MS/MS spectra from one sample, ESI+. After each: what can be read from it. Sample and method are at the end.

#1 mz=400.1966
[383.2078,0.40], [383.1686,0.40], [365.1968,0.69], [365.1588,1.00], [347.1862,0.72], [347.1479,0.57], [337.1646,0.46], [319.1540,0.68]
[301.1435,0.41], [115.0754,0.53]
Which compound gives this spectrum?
Ion C19H30NO8+, likely [M+NH4]+ of C19H26O8; structure open. Retention 383 s.
Peak formulas, by exact mass: 115.0754 C6H11O2+ | 301.1435 C18H21O4+ loss of CH9NO4 | 319.1540 C18H23O5+ loss of CH7NO3 | 337.1646 C18H25O6+ loss of CH5NO2 | 347.1479 C19H23O6+ loss of 2 H2O + NH3 | 365.1588 C19H25O7+ loss of H2O + NH3

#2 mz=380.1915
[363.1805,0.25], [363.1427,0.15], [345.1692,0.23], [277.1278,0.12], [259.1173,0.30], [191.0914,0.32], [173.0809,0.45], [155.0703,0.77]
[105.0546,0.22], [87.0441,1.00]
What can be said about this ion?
[M+NH4]+ of C16H26O9; best candidate, uncertain: CC(O)CC(=O)OC(C)CC(=O)OC(C)CC(=O)OC(C)CC(=O)O. Retention 379 s.
Peak formulas, by exact mass: 87.0441 C4H7O2+ | 105.0546 C4H9O3+ | 155.0703 C8H11O3+ | 173.0809 C8H13O4+ | 191.0914 C8H15O5+ | 259.1173 C12H19O6+ | 277.1278 C12H21O7+
Structure candidates for C16H26O9 [M+NH4]+, most likely first: CC(O)CC(=O)OC(C)CC(=O)OC(C)CC(=O)OC(C)CC(=O)O 0.69 | other 0.31

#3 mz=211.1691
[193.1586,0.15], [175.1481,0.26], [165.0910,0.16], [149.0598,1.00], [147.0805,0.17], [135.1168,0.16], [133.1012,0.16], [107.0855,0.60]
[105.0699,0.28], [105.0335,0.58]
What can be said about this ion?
Ion C13H23O2+, likely [M+H]+ of C13H22O2; structure open. Retention 380 s.

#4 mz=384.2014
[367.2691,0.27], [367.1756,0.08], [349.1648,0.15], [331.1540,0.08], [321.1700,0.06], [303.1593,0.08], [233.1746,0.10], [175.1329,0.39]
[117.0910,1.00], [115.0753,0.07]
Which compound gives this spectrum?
Ion C19H30NO7+, likely [M+NH4]+ of C19H26O7; structure open. Retention 381 s.
Peak formulas, by exact mass: 115.0753 C6H11O2+ | 117.0910 C6H13O2+ | 175.1329 C9H19O3+ | 233.1746 C12H25O4+ | 303.1593 C18H23O4+ loss of CH7NO3 | 321.1700 C18H25O5+ loss of CH5NO2 | 331.1540 C19H23O5+ loss of 2 H2O + NH3 | 349.1648 C19H25O6+ loss of H2O + NH3 | 367.1756 C19H27O7+ loss of NH3

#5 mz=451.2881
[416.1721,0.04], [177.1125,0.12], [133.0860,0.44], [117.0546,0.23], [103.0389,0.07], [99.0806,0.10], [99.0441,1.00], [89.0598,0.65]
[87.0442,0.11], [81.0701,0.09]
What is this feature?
By mass alone: 133.0860 C6H13O3+, 117.0546 C5H9O3+, 103.0389 C4H7O3+, 99.0806 C6H11O+, 99.0441 C5H7O2+, 89.0598 C4H9O2+, 87.0442 C4H7O2+, 81.0701 C6H9+. No formula scored well. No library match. Retention 378 s.

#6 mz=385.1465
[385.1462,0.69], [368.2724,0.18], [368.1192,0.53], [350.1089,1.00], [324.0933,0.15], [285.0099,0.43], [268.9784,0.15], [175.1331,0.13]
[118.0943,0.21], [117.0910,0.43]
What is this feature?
Ion formula C16H26NaO9+; adduct and structure open. This scan alone may not settle the call. Retention 384 s.

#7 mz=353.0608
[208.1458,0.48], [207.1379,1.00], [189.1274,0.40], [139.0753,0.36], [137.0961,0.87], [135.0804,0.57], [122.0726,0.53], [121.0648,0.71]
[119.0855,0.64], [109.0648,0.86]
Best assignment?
By mass alone: 137.0961 C9H13O+, 135.0804 C9H11O+, 121.0648 C8H9O+, 119.0855 C9H11+, 109.0648 C7H9O+. No formula scored well. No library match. Retention 380 s.

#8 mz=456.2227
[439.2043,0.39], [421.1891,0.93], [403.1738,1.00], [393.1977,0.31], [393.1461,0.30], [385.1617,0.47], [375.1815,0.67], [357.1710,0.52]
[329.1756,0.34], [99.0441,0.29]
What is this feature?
Ion C22H34NO9+, likely [M+NH4]+ of C22H30O9; structure open. Retention 383 s.

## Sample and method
Source given for the study: environmental samples
MS platform: Q Exactive
Study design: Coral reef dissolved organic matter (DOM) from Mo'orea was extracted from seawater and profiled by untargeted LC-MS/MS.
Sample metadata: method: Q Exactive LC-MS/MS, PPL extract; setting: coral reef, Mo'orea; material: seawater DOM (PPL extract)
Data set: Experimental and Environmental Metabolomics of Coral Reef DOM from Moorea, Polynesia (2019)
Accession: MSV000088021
